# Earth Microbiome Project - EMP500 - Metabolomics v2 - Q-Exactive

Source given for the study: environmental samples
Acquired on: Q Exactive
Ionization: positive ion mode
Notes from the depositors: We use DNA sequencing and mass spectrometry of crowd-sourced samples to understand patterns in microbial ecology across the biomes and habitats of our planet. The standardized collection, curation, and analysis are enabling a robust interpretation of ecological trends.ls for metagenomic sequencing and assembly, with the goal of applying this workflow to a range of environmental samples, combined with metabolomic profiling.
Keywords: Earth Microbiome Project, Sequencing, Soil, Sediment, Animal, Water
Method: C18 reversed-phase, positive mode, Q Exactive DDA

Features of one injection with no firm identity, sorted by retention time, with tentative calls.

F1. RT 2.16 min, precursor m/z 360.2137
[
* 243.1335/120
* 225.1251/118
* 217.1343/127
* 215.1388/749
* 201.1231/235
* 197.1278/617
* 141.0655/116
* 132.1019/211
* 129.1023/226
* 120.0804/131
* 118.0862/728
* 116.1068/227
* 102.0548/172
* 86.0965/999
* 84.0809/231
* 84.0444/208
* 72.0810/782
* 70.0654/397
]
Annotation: Tentatively Glu-Ile-Val, CCC(C)C(NC(=O)C(N)CCC(=O)O)C(=O)NC(C(=O)O)C(C)C or a related isomer (C16H29N3O6, [M+H]+). Likely class: Polypeptides.
Structure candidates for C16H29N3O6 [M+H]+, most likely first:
  34% Glu-Ile-Val, CCC(C)C(NC(=O)C(N)CCC(=O)O)C(=O)NC(C(=O)O)C(C)C
  9% Glu-Leu-Val, CC(C)CC(NC(=O)C(N)CCC(=O)O)C(=O)NC(C(=O)O)C(C)C
  57% something else
Fragment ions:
  70.0654: C4H8N+
  72.0810: C4H10N+
  84.0444: C4H6NO+
  84.0809: C5H10N+
  86.0965: C5H12N+
  102.0548: C4H8NO2+
  116.1068: C6H14NO+
  118.0862: C5H12NO2+
  120.0804: C8H10N+
  129.1023: C6H13N2O+
  132.1019: C6H14NO2+
  141.0655: C6H9N2O2+
  197.1278: C10H17N2O2+ loss of C6H13NO4
  201.1231: C9H17N2O3+ loss of C7H13NO3
  215.1388: C10H19N2O3+ loss of C6H11NO3
  217.1343: C13H17N2O+ loss of C3H13NO5
  225.1251: C14H15N3+•
  243.1335: C11H19N2O4+ loss of C5H11NO2

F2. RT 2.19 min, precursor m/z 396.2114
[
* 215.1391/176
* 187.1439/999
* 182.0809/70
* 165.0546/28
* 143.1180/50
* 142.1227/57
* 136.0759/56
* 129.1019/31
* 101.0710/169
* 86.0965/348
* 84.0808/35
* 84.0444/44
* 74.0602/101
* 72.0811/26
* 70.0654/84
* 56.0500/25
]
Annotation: Ion C19H30N3O6+, likely [M+H]+ of C19H29N3O6; structure open.
Structure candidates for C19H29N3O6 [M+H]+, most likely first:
  27% Thr-Leu-Tyr, CC(C)CC(NC(=O)C(N)C(C)O)C(=O)NC(Cc1ccc(O)cc1)C(=O)O
  11% Thr-Ile-Tyr, CCC(C)C(NC(=O)C(N)C(C)O)C(=O)NC(Cc1ccc(O)cc1)C(=O)O
  62% something else
Fragment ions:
  70.0654: C4H8N+
  74.0602: C3H8NO+
  84.0444: C4H6NO+
  86.0965: C5H12N+
  101.0710: C4H9N2O+
  136.0759: C8H10NO+
  142.1227: C8H16NO+
  143.1180: C7H15N2O+
  182.0809: C9H12NO3+
  187.1439: C9H19N2O2+
  215.1391: C10H19N2O3+ loss of C9H11NO3

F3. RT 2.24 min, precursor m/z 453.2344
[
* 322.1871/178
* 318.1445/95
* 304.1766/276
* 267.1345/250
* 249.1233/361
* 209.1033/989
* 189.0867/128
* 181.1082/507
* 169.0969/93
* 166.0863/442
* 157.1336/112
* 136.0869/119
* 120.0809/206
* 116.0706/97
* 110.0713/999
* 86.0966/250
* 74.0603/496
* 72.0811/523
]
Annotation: Ion C21H33N4O7+, likely [M+H]+ of C21H32N4O7; structure open.
Fragment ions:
  72.0811: C4H10N+
  74.0603: C3H8NO+
  86.0966: C5H12N+
  110.0713: C5H8N3+
  116.0706: C5H10NO2+
  120.0809: C8H10N+
  136.0869: C7H10N3+
  157.1336: C8H17N2O+
  166.0863: C9H12NO2+
  169.0969: C8H13N2O2+
  181.1082: C8H13N4O+
  189.0867: C7H13N2O4+
  209.1033: C9H13N4O2+
  249.1233: C13H17N2O3+
  267.1345: C13H19N2O4+ loss of C8H14N2O3
  304.1766: C14H26NO6+ loss of C7H7N3O
  318.1445: C16H20N3O4+ loss of C5H13NO3
  322.1871: C14H28NO7+ loss of C7H5N3

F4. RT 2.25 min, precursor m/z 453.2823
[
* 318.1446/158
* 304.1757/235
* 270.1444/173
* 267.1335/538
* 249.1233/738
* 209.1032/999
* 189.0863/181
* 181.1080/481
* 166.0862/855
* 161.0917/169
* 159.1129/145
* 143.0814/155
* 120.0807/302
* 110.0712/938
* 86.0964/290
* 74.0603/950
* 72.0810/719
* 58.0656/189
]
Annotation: Tentative formulas, best first: C21H37N6O5+ (score 0.23, explains 97%). Low-mass fragments fit 161.0917 C6H13N2O3+, 159.1129 C7H15N2O2+, 143.0814 C6H11N2O2+, 120.0807 C8H10N+, 110.0712 C5H8N3+, 86.0964 C5H12N+, 74.0603 C3H8NO+, 72.0810 C4H10N+, 58.0656 C3H8N+.

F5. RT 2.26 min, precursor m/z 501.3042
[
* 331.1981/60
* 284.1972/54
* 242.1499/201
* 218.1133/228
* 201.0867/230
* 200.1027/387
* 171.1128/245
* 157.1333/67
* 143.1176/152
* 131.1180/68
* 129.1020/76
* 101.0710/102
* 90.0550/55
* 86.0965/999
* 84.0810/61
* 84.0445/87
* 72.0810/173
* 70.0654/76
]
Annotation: Ion C22H41N6O7+, likely [M+H]+ of C22H40N6O7; structure open.
Fragment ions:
  70.0654: C4H8N+
  72.0810: C4H10N+
  84.0445: C4H6NO+
  84.0810: C5H10N+
  86.0965: C5H12N+
  90.0550: C3H8NO2+
  101.0710: C4H9N2O+
  129.1020: C6H13N2O+
  131.1180: C6H15N2O+
  143.1176: C7H15N2O+
  157.1333: C8H17N2O+
  171.1128: C8H15N2O2+
  200.1027: C8H14N3O3+
  201.0867: C8H13N2O4+
  218.1133: C8H16N3O4+
  242.1499: C11H20N3O3+
  284.1972: C14H26N3O3+
  331.1981: C14H27N4O5+ loss of C8H14N2O2

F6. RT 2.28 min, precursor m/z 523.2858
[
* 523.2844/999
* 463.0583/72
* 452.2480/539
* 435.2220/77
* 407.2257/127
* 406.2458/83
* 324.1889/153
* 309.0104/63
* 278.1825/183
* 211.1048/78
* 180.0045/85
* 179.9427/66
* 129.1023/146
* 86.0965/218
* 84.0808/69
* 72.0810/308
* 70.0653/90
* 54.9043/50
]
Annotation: Ion C22H40N6NaO7+, likely [M+Na]+ of C22H40N6O7; structure open.
Fragment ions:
  70.0653: C4H8N+
  72.0810: C4H10N+
  84.0808: C5H10N+
  86.0965: C5H12N+
  129.1023: C6H13N2O+
  211.1048: C8H16N2NaO3+
  278.1825: C10H24N5O4+
  406.2458: C20H32N5O4+ loss of C2H8NNaO3
  452.2480: C19H35N5NaO6+ loss of C3H5NO
  523.2844: precursor

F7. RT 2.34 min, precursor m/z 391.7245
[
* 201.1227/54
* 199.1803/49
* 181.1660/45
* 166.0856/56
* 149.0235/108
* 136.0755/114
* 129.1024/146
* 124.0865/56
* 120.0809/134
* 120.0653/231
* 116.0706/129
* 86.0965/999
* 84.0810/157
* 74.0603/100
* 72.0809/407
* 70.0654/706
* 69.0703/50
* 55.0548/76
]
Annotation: Low-mass fragments fit 136.0755 C8H10NO+, 129.1024 C6H13N2O+, 124.0865 C6H10N3+, 120.0809 C8H10N+, 120.0653 C4H10NO3+, 116.0706 C5H10NO2+, 86.0965 C5H12N+, 84.0810 C5H10N+, 74.0603 C3H8NO+, 72.0809 C4H10N+, 70.0654 C4H8N+, 55.0548 C4H7+.

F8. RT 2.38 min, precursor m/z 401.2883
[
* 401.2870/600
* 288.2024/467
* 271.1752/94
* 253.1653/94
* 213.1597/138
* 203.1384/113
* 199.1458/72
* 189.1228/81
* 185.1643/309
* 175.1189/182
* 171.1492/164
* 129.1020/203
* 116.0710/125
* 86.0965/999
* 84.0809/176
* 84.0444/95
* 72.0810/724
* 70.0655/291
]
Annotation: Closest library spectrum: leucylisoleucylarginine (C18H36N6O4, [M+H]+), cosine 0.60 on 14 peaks; too weak to name it. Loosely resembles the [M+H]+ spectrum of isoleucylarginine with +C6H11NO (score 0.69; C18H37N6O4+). Low-mass fragments fit 171.1492 C9H19N2O+, 129.1020 C6H13N2O+, 116.0710 C5H10NO2+, 86.0965 C5H12N+, 84.0809 C5H10N+, 84.0444 C4H6NO+, 72.0810 C4H10N+, 70.0655 C4H8N+.
